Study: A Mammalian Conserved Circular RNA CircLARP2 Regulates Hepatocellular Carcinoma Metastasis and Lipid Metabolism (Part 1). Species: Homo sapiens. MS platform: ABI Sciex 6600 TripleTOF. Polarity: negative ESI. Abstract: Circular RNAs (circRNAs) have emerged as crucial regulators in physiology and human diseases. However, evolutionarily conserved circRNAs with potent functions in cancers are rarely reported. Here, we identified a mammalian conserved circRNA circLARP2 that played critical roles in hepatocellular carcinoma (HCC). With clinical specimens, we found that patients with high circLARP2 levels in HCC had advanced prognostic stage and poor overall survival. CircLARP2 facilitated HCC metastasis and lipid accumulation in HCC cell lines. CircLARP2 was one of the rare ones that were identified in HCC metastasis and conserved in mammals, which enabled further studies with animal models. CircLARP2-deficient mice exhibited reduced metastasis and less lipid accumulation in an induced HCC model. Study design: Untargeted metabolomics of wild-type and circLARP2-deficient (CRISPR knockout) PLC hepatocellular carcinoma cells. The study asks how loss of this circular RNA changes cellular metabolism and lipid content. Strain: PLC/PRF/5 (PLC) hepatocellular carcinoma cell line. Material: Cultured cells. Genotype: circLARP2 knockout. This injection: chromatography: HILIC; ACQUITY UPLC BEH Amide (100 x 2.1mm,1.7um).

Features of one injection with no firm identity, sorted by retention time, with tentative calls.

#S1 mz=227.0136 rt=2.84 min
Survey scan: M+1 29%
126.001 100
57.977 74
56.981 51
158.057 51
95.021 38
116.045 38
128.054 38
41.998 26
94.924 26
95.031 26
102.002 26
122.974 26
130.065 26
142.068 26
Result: No confident match or formula.

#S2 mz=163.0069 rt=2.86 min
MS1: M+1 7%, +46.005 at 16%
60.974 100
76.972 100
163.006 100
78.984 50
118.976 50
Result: Reads as inorganic or metal-containing ion.

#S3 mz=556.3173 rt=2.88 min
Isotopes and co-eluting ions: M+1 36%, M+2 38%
281.246 100 C18H33O2-
506.316 55
255.240 33
498.288 14
224.071 7
283.262 7 C18H35O2-
284.259 7 C17H34NO2-
344.092 7
345.096 7
480.290 7
499.292 7
507.325 7
281.268 7
78.954 3
Result: Tentatively the lipid LPC 18:1 (C26H52NO7P, [M+Cl]-). This scan alone may not settle the call.

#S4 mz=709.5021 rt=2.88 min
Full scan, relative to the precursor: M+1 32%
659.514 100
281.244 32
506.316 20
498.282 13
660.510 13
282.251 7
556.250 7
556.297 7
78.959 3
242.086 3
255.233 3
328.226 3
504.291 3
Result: Tentative composition C37H75ClN2O6P-. Another ion of the same compound would help confirm this.

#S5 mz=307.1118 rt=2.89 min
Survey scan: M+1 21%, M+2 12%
91.057 100
189.062 97
147.047 89
98.024 85 C4H4NO2-
75.008 61 C2H3O3-
115.055 55 C9H7-
129.037 55 C6H9OS-
85.031 44
41.998 33 CNO-
82.014 33
137.070 33
229.129 33
43.000 22
44.996 22
Result: The ion is C15H19N2O3S-. This scan alone may not settle the call.

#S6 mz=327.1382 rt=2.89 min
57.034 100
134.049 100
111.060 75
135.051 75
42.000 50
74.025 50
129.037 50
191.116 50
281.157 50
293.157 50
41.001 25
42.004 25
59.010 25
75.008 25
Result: Small ions: 75.008 C2H3O3-, 74.025 C2H4NO2-, 57.034 C3H5O-. Commonly read as 74.025 (glycinate), though other structures fit.

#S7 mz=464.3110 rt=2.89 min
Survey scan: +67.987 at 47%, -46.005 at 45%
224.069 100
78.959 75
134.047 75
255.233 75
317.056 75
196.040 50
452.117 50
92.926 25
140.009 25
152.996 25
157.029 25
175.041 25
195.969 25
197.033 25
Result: Tentative composition C23H47NO6P-. This scan alone may not settle the call.

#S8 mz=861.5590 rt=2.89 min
861.551 100 C45H82O13P- (precursor)
713.547 63
689.565 24
689.542 15 C39H78O7P-
498.282 12
714.553 9
687.566 6
688.565 6
763.572 6 C45H79O9-
92.926 3
144.871 3
763.451 3 C42H68O10P-
763.502 3
774.506 3
Result: Tentatively the lipid PI 36:2 (C45H83O13P, [M-H]-). This scan alone may not settle the call.

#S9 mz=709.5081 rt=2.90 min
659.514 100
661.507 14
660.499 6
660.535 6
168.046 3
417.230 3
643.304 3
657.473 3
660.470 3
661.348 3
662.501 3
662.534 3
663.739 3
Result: Tentative composition C37H75ClN2O6P-. Another ion of the same compound would help confirm this.

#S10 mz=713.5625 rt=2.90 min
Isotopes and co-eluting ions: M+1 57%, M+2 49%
659.506 100
659.543 97 C38H76O6P-
661.532 40 C36H74N2O6P-
168.041 24
660.521 24
662.530 16
663.554 16
709.409 8
711.289 8
Result: Tentative composition C40H78N2O6P-. Another ion of the same compound would help confirm this.

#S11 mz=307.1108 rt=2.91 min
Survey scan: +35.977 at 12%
91.056 100 C7H7-
147.045 66 C9H7O2-
98.025 64 C4H4NO2-
41.998 42 CNO-
129.038 42 C6H9OS-
189.058 42 C8H13O3S-
229.129 42
75.008 31 C2H3O3-
82.019 31
219.068 31
44.998 21 CHO2-
74.009 21
85.030 21 C4H5O2-
113.029 21
Result: Tentative composition C15H19N2O3S-. This scan alone may not settle the call.

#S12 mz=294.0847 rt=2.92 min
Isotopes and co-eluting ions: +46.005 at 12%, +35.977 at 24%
94.040 100 C4H4N3-
110.027 50
111.020 50 C4H3N2O2-
124.050 50
142.087 50
163.010 50
192.049 50
232.133 50
258.108 50
Result: Tentative composition C11H12N5O5-. Another ion of the same compound would help confirm this.

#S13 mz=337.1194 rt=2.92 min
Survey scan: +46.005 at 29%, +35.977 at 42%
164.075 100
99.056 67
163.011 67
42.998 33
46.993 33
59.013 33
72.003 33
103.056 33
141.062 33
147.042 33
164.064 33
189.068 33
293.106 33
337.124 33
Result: Ion C19H17N2O4-, likely [M-H]- of C19H18N2O4; structure open.

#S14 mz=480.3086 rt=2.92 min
255.231 100
283.274 58 C17H35N2O-
345.094 49
253.214 14
344.092 14
344.077 11
186.060 7
224.067 7 C9H10N3O4-
344.113 7
78.953 4
134.042 4
152.993 4
196.027 4
214.046 4
Result: Ion C25H42N3O6-, likely [M-H]- of C25H43N3O6; structure open.
Chance of each structure for C25H43N3O6 [M-H]-: P-Ara-C, CCCCCCCCCCCCCCCC(=O)OCC1OC(n2ccc(N)nc2=O)C(O)C1O, p=0.44 | CCCCCCCCCCCCCCCC(=O)OC1C(O)C(CO)OC1n1ccc(N)nc1=O, p=0.09 | CCCCCCCCCCCCCCCC(=O)OC1C(CO)OC(n2ccc(N)nc2=O)C1O, p=0.08 | something else, p=0.39

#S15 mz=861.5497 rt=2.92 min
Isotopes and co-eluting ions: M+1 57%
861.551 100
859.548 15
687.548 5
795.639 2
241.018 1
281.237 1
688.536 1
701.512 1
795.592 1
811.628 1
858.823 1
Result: Tentative composition C45H82O13P-.

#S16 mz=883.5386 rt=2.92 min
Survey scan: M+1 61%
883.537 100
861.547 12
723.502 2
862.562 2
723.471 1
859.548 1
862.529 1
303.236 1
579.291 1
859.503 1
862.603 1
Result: Tentative composition C47H80O13P-. This scan alone may not settle the call.

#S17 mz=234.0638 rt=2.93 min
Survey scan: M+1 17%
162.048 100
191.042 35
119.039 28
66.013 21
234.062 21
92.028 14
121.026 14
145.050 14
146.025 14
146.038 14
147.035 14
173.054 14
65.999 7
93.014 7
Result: Tentative composition C9H8N5O3-. Some main peaks are unassigned, so the spectrum may be mixed.

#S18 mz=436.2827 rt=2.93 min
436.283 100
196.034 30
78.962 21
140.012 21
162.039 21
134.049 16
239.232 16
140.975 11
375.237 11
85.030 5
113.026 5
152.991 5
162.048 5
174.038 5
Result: Tentative composition C21H43NO6P-.

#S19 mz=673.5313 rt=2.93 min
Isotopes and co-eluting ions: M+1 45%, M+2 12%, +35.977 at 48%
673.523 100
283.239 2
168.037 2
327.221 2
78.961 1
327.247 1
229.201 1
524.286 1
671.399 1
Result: Tentative composition C37H74N2O6P-.

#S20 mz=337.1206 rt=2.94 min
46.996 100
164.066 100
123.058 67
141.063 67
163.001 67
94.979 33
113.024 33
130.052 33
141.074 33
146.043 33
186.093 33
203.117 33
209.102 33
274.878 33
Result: Tentative composition C19H17N2O4-. This scan alone may not settle the call. Some main peaks are unassigned, so the spectrum may be mixed.

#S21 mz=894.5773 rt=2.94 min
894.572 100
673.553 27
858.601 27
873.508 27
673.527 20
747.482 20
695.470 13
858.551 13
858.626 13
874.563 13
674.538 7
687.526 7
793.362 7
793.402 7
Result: Losses from the precursor: HCl to 858.601, 2 H2O to 858.551.

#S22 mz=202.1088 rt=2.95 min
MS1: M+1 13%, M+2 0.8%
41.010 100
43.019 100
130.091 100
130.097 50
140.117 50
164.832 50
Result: The ion is C9H16NO4-. This scan alone may not settle the call. Some main peaks are unassigned, so the spectrum may be mixed.

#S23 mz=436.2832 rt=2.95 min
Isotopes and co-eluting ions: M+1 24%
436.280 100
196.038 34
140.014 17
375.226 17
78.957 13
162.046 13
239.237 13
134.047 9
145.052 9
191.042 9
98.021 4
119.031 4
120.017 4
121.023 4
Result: Tentative composition C21H43NO6P-.

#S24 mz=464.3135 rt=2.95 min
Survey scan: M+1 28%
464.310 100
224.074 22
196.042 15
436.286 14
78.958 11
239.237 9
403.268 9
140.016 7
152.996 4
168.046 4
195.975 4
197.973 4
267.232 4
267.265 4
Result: Tentative composition C23H47NO6P-. This scan alone may not settle the call.

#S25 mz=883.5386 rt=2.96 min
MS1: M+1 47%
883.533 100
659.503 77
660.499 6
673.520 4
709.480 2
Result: Ion C47H80O13P-, likely [M-H]- of C47H81O13P; structure open. This scan alone may not settle the call.

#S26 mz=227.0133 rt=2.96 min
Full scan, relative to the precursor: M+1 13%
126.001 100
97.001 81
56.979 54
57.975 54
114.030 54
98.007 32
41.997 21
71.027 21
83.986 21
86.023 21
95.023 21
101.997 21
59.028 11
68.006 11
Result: The ion is C8H7N2O4S-. This scan alone may not settle the call. Some main peaks are unassigned, so the spectrum may be mixed.

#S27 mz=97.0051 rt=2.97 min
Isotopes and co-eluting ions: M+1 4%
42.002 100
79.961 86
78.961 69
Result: Reads as inorganic or metal-containing ion.

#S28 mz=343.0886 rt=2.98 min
229.135 100 C14H17N2O-
91.060 34 C4H11S-
98.028 34
115.049 23
137.075 23 C4H13N2OS-
233.100 23 C14H17OS-
42.000 11 CNO-
134.058 11
134.068 11
158.053 11
177.985 11
180.032 11
186.060 11 C8H12NO2S-
Result: Tentatively benzylpenilloic acid, CC1(C)SC(CNC(=O)Cc2ccccc2)NC1C(=O)O (C15H20N2O3S, [M+Cl]-). Another ion of the same compound would help confirm this.

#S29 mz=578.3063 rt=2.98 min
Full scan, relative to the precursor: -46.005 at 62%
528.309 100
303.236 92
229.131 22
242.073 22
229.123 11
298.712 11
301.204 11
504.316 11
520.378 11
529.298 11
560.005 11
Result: Tentative composition C28H50ClNO7P-. Likely class: Glycerophospholipids. This scan alone may not settle the call.
